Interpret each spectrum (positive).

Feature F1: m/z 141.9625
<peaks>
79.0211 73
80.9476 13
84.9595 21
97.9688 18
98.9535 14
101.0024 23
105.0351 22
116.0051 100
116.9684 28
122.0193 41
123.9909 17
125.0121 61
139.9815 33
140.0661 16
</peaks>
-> No annotation. It comes off at 239 s.

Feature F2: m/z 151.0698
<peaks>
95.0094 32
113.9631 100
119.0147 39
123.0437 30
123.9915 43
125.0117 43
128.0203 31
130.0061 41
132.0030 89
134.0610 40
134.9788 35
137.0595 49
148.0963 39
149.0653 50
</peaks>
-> Unassigned. It comes off at 401 s.

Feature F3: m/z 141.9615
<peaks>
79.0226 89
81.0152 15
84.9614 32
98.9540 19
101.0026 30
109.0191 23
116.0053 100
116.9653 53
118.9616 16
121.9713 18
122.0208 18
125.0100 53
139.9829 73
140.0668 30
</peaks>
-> Mass differences fit HNCO to 98.9540. It comes off at 120 s.

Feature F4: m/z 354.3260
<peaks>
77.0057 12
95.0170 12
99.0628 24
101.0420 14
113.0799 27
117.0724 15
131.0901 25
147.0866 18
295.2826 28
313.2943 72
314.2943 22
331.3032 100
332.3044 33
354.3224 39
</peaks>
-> Not annotated. It comes off at 737 s.

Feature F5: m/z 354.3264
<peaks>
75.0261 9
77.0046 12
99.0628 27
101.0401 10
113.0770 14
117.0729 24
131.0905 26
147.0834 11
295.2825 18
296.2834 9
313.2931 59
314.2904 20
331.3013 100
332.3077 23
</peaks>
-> No annotation. It comes off at 731 s.

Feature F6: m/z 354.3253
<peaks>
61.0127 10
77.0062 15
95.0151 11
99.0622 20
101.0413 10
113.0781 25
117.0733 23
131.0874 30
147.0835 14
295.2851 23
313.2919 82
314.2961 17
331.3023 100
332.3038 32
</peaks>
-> Unknown. It comes off at 736 s.

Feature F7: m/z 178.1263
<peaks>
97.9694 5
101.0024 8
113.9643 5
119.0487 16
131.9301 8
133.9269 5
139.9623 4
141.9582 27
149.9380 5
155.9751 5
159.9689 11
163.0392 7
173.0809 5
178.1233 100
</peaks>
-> Unknown. It comes off at 617 s.

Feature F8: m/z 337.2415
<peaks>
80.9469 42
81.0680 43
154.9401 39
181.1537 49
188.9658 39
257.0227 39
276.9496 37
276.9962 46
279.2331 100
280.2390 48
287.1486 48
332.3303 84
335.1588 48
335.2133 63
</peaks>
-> No annotation. It comes off at 600 s.

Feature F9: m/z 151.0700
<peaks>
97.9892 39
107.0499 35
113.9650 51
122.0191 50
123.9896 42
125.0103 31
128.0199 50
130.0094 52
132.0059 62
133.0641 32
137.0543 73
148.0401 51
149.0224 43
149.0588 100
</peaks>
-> Unassigned. It comes off at 383 s.

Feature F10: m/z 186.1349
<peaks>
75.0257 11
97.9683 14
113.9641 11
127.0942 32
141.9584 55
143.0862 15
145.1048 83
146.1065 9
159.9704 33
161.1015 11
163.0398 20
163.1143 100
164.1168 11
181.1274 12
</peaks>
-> Not annotated. It comes off at 322 s.

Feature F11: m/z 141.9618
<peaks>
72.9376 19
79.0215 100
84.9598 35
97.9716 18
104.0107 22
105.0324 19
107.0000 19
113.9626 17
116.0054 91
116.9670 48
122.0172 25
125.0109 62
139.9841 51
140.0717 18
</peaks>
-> Mass differences fit CO2 to 97.9716. It comes off at 246 s.

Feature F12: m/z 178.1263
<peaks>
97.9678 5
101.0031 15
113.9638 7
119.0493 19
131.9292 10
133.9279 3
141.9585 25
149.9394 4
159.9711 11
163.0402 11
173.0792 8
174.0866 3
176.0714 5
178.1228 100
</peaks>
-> Not annotated. It comes off at 586 s.

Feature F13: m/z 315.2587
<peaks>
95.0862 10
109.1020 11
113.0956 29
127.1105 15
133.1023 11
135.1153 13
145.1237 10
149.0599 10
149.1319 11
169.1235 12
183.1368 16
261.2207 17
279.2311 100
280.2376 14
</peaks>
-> Unassigned. It comes off at 599 s.

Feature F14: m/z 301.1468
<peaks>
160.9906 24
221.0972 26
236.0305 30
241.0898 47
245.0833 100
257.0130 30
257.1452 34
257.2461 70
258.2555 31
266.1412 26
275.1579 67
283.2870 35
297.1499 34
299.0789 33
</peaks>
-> Mass differences fit C4H8 to 245.0833. It comes off at 687 s.

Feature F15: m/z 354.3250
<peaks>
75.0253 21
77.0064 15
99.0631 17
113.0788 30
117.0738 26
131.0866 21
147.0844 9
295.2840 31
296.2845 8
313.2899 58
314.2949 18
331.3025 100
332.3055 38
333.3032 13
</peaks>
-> No annotation. It comes off at 733 s.

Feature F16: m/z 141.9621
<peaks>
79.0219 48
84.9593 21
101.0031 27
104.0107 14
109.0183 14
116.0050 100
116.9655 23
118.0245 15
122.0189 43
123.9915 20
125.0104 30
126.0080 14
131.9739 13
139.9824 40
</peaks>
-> Unassigned. It comes off at 244 s.

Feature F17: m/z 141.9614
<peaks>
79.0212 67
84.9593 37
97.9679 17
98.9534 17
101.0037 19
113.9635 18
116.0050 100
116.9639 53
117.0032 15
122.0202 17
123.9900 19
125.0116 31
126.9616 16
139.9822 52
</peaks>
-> No confident match or formula. It comes off at 106 s.

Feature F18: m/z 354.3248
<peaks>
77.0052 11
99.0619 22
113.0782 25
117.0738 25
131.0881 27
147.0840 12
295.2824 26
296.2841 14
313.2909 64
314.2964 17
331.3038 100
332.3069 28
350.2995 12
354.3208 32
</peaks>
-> No confident match or formula. It comes off at 732 s.

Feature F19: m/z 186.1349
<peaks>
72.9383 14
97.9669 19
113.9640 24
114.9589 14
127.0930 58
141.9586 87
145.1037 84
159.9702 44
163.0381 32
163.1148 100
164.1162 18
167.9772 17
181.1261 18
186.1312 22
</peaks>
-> No confident match or formula. It comes off at 304 s.

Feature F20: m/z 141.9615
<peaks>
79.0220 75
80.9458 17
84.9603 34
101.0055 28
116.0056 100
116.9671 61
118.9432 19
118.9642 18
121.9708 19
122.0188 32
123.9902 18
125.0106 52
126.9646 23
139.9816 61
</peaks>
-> Not annotated. It comes off at 147 s.

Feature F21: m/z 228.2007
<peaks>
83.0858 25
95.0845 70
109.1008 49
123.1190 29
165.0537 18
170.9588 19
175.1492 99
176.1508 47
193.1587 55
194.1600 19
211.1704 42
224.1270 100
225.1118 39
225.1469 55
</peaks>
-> Not annotated. It comes off at 469 s.

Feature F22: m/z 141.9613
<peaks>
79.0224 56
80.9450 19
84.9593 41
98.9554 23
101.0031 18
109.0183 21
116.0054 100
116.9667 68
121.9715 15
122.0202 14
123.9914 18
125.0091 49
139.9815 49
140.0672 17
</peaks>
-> Mass differences fit HNCO to 98.9554. It comes off at 121 s.

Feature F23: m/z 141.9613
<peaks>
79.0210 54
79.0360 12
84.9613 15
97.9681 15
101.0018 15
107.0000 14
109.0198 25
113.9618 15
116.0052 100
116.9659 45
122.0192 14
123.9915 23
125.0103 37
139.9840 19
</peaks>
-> No annotation. It comes off at 185 s.

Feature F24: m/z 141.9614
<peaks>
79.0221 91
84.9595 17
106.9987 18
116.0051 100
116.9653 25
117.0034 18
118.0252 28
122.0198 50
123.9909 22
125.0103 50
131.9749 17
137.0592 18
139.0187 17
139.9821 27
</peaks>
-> No annotation. It comes off at 258 s.

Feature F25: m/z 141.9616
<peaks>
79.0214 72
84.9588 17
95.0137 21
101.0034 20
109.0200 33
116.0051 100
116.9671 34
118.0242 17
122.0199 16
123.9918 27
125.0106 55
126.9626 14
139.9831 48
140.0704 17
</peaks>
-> No annotation. It comes off at 172 s.

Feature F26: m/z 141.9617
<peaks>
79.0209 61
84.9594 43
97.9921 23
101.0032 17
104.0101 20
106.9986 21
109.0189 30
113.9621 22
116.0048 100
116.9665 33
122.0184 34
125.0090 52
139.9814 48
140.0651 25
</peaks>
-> Unassigned. It comes off at 245 s.

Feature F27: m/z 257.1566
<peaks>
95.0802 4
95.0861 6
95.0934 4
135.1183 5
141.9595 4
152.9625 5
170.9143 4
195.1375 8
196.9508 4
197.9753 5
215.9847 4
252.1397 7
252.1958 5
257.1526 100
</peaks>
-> Unassigned. It comes off at 718 s.

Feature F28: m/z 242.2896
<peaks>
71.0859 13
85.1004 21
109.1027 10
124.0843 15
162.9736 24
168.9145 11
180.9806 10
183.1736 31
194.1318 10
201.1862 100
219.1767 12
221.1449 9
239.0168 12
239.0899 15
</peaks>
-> No annotation. It comes off at 688 s.

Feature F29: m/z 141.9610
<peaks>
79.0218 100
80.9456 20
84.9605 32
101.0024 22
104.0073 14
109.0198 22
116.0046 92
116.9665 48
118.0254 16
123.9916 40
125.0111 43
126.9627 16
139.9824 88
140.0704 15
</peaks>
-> No annotation. It comes off at 133 s.

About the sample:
Acquired on: Maxis II HD Bruker q-TOF
Sample: method: filtering window 10 Da; run type: blank
Title: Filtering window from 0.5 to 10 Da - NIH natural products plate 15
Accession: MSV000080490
